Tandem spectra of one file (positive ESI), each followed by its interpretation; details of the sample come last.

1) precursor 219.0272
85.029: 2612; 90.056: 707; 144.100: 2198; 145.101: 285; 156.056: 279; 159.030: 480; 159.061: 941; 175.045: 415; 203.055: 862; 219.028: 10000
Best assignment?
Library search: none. No formula scored well. Low-mass fragments fit 90.056 C3H8NO2+, 85.029 C4H5O2+. Elutes at 17 s.

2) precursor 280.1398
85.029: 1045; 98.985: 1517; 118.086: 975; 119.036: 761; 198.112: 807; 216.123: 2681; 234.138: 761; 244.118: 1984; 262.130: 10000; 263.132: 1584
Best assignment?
Ion C11H22NO7+, likely [M+H]+ of C11H21NO7; structure open. Likely class: Carboxylic acids and derivatives. A better scan would help confirm this. Estimated probability 0.93. Elutes at 23 s.
Chance of each structure for C11H21NO7 [M+H]+: 14% N-(1-Deoxy-1-fructosyl)valine, CC(C)C(NCC1(O)OC(CO)C(O)C1O)C(=O)O; 7% CC(C)C(NCC(=O)C(O)C(O)C(O)CO)C(=O)O; 6% N-(1-deoxy-fructopyranos-1-yl)-valine betaine, CC(C)C(NCC1(O)OCC(O)C(O)C1O)C(=O)O; 73% other
Fragment ions: 85.029 C4H5O2+ loss of C7H17NO5; 216.123 C10H18NO4+ loss of CH2O2 + H2O; 262.130 C11H20NO6+ loss of H2O

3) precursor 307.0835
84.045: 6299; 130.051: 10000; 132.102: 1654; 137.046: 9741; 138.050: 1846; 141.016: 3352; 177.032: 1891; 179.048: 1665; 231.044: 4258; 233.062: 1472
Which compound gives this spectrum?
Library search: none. No formula scored well. Low-mass fragments fit 84.045 C4H6NO+. Possible markers: 84.045 (glutamate or glutamine fragment). Elutes at 28 s.

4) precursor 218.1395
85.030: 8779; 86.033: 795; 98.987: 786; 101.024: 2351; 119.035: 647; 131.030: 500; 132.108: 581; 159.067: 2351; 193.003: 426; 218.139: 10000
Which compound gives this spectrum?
Composition C10H20NO4+; not identified further. Elutes at 31 s.

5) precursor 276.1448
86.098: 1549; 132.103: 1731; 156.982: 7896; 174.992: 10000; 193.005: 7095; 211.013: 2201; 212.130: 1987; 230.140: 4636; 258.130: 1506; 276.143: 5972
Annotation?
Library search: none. No formula scored well. Losses from the precursor: CH2O2 to 230.140, CH2O2 + H2O to 212.130. Elutes at 31 s.

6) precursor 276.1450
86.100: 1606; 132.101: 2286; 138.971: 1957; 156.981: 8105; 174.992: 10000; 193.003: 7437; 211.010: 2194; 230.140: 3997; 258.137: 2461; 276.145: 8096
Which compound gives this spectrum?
Ion formula probably C12H22NO6+. A better scan would help confirm this. Some main peaks are unassigned, so the spectrum may be mixed. Elutes at 33 s.

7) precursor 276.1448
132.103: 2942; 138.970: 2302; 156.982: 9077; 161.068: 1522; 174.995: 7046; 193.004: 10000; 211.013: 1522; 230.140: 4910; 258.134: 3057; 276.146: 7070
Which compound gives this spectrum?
Ion formula probably C12H22NO6+. A better scan would help confirm this. Some main peaks are unassigned, so the spectrum may be mixed. Elutes at 33 s.

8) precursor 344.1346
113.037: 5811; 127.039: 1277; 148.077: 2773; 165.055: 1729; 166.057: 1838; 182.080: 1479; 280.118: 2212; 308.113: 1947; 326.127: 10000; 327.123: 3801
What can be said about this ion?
Ion formula probably C15H22NO8+. A better scan would help confirm this. Estimated probability 0.68. Elutes at 38 s.
Chance of each structure for C15H21NO8 [M+H]+: 10% beta-Glucopyranosyl-O-tyrosine, NC(Cc1ccc(OC2OC(CO)C(O)C(O)C2O)cc1)C(=O)O; 90% other
Fragment ions: 148.077 C9H10NO+ loss of C6H12O7; 165.055 C9H9O3+ loss of C6H13NO5; 308.113 C15H18NO6+ loss of 2 H2O; 326.127 C15H20NO7+ loss of H2O

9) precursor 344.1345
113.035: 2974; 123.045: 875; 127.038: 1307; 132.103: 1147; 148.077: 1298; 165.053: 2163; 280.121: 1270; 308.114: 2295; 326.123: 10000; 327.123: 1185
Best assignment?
Ion formula probably C15H22NO8+. Estimated probability 0.53. Elutes at 39 s.
Fragment ions: 123.045 C7H7O2+; 132.103 C6H14NO2+; 148.077 C9H10NO+ loss of C6H12O7; 280.121 C14H18NO5+ loss of CH2O2 + H2O; 308.114 C15H18NO6+ loss of 2 H2O; 326.123 C15H20NO7+ loss of H2O

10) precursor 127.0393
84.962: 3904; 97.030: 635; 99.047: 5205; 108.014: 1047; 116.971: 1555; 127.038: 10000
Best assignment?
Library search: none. No formula scored well. Losses from the precursor: CH2O to 97.030. Low-mass fragments fit 97.030 C5H5O2+. Elutes at 39 s.

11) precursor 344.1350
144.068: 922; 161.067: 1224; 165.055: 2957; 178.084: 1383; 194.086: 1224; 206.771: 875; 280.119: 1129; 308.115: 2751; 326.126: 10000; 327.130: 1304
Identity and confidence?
Ion formula probably C15H22NO8+. A better scan would help confirm this. Estimated probability 0.74. Elutes at 41 s.
Chance of each structure for C15H21NO8 [M+H]+: 10% beta-Glucopyranosyl-O-tyrosine, NC(Cc1ccc(OC2OC(CO)C(O)C(O)C2O)cc1)C(=O)O; 90% other
Fragment ions: 165.055 C9H9O3+ loss of C6H13NO5; 280.119 C14H18NO5+ loss of CH2O2 + H2O; 308.115 C15H18NO6+ loss of 2 H2O; 326.126 C15H20NO7+ loss of H2O

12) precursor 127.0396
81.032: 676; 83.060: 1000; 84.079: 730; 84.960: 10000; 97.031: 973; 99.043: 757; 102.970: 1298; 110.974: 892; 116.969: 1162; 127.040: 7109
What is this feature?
Ion formula probably C6H7O3+. A better scan would help confirm this. Some main peaks are unassigned, so the spectrum may be mixed. Elutes at 42 s.

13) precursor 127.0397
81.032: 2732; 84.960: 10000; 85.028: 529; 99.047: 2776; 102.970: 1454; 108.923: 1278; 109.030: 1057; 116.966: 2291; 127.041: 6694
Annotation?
Ion formula probably C6H7O3+. Some main peaks are unassigned, so the spectrum may be mixed. Elutes at 46 s.

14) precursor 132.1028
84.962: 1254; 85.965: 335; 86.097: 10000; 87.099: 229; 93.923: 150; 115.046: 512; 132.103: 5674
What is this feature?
Tentatively Leucine, CC(C)CC(N)C(=O)O or a related isomer (C6H13NO2, [M+H]+). Likely class: Carboxylic acids and derivatives. Estimated probability 0.62. Elutes at 46 s.
Chance of each structure for C6H13NO2 [M+H]+: 62% Leucine, CC(C)CC(N)C(=O)O; 6% Isoleucine, CCC(C)C(N)C(=O)O; 32% other
Fragment ions: 86.097 C5H12N+ loss of CH2O2; 132.103 C6H14NO2+ (precursor)

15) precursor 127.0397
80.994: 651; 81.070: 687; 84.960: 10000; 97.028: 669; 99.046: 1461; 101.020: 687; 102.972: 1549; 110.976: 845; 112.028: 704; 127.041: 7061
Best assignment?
Ion formula probably C6H7O3+. Some main peaks are unassigned, so the spectrum may be mixed. Elutes at 47 s.

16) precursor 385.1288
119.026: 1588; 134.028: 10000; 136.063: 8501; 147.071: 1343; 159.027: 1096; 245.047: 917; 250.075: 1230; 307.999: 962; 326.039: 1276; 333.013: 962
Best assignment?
[M+H]+ of C14H20N6O5S; best candidate, uncertain: S-adenosylhomocysteine, Nc1ncnc2c1ncn2C1OC(CSCCC(N)C(=O)O)C(O)C1O. Likely class: 5'-deoxyribonucleosides. Estimated probability 0.56. Elutes at 49 s.
Chance of each structure for C14H20N6O5S [M+H]+: 56% S-adenosylhomocysteine, Nc1ncnc2c1ncn2C1OC(CSCCC(N)C(=O)O)C(O)C1O; 3% Nc1ncnc2c1ncn2C1OC(C(S)CCC(N)C(=O)O)C(O)C1O; 41% other
Fragment ions: 134.028 C4H8NO2S+; 136.063 C5H6N5+; 147.071 C4H11N4S+

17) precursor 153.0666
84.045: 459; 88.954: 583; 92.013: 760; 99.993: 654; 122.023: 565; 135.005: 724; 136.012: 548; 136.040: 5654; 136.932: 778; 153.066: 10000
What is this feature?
Ion C7H9N2O2+, likely [M+H]+ of C7H8N2O2; structure open. Estimated probability 0.89. Elutes at 49 s.
Chance of each structure for C7H8N2O2 [M+H]+: 33% N1-Methyl-4-pyridone-3-carboxamide, Cn1ccc(=O)c(C(N)=O)c1; 67% other
Fragment ions: 84.045 C4H6NO+ loss of C3H3NO; 136.040 C7H6NO2+ loss of NH3; 153.066 C7H9N2O2+ (precursor)

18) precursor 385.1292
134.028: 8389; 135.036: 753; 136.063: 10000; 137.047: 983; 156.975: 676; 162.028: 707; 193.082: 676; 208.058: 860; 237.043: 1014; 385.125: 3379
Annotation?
Likely S-adenosylhomocysteine, Nc1ncnc2c1ncn2C1OC(CSCCC(N)C(=O)O)C(O)C1O (C14H20N6O5S, [M+H]+). Likely class: 5'-deoxyribonucleosides. Estimated probability 0.80. Elutes at 52 s.
Chance of each structure for C14H20N6O5S [M+H]+: 80% S-adenosylhomocysteine, Nc1ncnc2c1ncn2C1OC(CSCCC(N)C(=O)O)C(O)C1O; 7% Nc1ncnc2c1N=NC2C1OC(CSCCC(N)C(=O)O)C(O)C1O; 13% other
Fragment ions: 134.028 C4H8NO2S+ from *SCCC(N)C(=O)O; 136.063 C5H6N5+ protonated adenine; 137.047 C5H5N4O+

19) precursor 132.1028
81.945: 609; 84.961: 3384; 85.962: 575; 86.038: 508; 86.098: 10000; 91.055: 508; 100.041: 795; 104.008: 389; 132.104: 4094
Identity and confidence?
Tentatively Leucine, CC(C)CC(N)C(=O)O or a related isomer (C6H13NO2, [M+H]+). Likely class: Carboxylic acids and derivatives. A better scan would help confirm this. Estimated probability 0.57. Elutes at 52 s.
Chance of each structure for C6H13NO2 [M+H]+: 57% Leucine, CC(C)CC(N)C(=O)O; 5% Isoleucine, CCC(C)C(N)C(=O)O; 38% other
Fragment ions: 86.098 C5H12N+ loss of CH2O2; 132.104 C6H14NO2+ (precursor)

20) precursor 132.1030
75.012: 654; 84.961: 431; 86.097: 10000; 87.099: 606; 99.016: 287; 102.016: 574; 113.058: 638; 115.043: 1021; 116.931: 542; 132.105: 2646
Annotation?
Tentatively Leucine, CC(C)CC(N)C(=O)O or a related isomer (C6H13NO2, [M+H]+). Likely class: Carboxylic acids and derivatives. Estimated probability 0.60. Elutes at 53 s.
Chance of each structure for C6H13NO2 [M+H]+: 60% Leucine, CC(C)CC(N)C(=O)O; 6% Isoleucine, CCC(C)C(N)C(=O)O; 34% other
Fragment ions: 86.097 C5H12N+ loss of CH2O2

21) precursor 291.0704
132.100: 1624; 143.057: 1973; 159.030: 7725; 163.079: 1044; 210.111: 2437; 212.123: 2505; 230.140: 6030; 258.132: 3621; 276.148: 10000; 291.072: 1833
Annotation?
Ion formula probably C10H12N4NaO5+. A better scan would help confirm this. Some main peaks are unassigned, so the spectrum may be mixed. Elutes at 55 s.

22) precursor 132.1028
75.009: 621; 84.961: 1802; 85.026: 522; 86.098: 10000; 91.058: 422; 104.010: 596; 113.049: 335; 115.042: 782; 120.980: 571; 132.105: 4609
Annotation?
Ion formula probably C6H14NO2+. A better scan would help confirm this. Estimated probability 0.69. Elutes at 56 s.
Chance of each structure for C6H13NO2 [M+H]+: 11% Leucine, CC(C)CC(N)C(=O)O; 3% Isoleucine, CCC(C)C(N)C(=O)O; 86% other
Fragment ions: 86.098 C5H12N+ loss of CH2O2

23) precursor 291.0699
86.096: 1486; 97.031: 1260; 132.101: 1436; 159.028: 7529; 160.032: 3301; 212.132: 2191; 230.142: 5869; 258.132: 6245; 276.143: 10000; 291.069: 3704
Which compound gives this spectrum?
Ion formula probably C10H12N4NaO5+. A better scan would help confirm this. Some main peaks are unassigned, so the spectrum may be mixed. Elutes at 57 s.

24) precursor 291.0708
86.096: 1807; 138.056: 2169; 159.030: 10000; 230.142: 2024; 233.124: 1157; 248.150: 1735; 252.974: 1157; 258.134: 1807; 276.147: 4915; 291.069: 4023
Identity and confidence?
Ion formula probably C10H12N4NaO5+. A better scan would help confirm this. Elutes at 59 s.

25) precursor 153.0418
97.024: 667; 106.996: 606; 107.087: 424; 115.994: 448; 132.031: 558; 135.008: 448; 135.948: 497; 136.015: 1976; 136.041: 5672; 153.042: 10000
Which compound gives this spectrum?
Composition C5H5N4O2+; not identified further. A better scan would help confirm this. Elutes at 60 s.

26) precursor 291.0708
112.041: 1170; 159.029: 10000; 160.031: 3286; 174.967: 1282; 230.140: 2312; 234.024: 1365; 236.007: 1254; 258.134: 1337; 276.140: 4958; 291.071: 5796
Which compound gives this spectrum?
Ion formula probably C10H12N4NaO5+. A better scan would help confirm this. Some main peaks are unassigned, so the spectrum may be mixed. Elutes at 60 s.

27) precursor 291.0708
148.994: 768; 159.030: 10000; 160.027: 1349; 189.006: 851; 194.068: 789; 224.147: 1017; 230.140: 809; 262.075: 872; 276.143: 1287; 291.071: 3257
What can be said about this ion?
Ion formula probably C10H12N4NaO5+. Estimated probability 0.58. Elutes at 62 s.
Chance of each structure for C10H12N4O5 [M+Na]+: 36% Inosine, O=c1nc[nH]c2c1ncn2C1OC(CO)C(O)C1O; 64% other

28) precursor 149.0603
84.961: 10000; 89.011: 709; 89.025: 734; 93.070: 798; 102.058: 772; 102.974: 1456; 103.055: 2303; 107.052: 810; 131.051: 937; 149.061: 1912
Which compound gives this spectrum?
Composition C9H9O2+; not identified further. A better scan would help confirm this. Some main peaks are unassigned, so the spectrum may be mixed. Elutes at 65 s.

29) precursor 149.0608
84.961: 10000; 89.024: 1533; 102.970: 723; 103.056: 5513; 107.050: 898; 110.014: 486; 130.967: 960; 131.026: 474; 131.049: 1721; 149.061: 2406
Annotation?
Composition C9H9O2+; not identified further. A better scan would help confirm this. Some main peaks are unassigned, so the spectrum may be mixed. Elutes at 66 s.

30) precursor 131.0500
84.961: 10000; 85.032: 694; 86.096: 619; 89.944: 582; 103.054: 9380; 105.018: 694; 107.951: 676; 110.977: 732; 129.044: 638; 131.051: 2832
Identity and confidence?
Ion formula probably C9H7O+. A better scan would help confirm this. Elutes at 67 s.

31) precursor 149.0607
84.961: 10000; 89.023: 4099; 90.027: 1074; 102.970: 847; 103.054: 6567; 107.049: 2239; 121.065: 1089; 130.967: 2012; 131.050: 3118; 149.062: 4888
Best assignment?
Ion C9H9O2+, likely [M+H]+ of C9H8O2; structure open. Elutes at 68 s.

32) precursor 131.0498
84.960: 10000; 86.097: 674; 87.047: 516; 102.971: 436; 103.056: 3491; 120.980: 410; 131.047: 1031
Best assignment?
Composition C9H7O+; not identified further. A better scan would help confirm this. Some main peaks are unassigned, so the spectrum may be mixed. Elutes at 69 s.

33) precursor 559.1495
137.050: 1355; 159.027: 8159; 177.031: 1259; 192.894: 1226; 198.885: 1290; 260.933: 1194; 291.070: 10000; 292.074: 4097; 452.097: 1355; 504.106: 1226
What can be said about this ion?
Ion formula probably C20H24N8NaO10+. This ion alone may not settle the call. Estimated probability 0.83. Elutes at 69 s.

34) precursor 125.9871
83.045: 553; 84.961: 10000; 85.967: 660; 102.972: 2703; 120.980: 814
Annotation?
Probably not a sample metabolite as such: iron adduct ion, FeC3H6N2+. Estimated probability 0.96. Elutes at 69 s.

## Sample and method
Organism or sample type: Mus musculus
Mass spectrometer: maXis 4G
Material: portal vein blood plasma
Extract: methanol
Setting: specific-pathogen-free
Dose: undiluted
Title: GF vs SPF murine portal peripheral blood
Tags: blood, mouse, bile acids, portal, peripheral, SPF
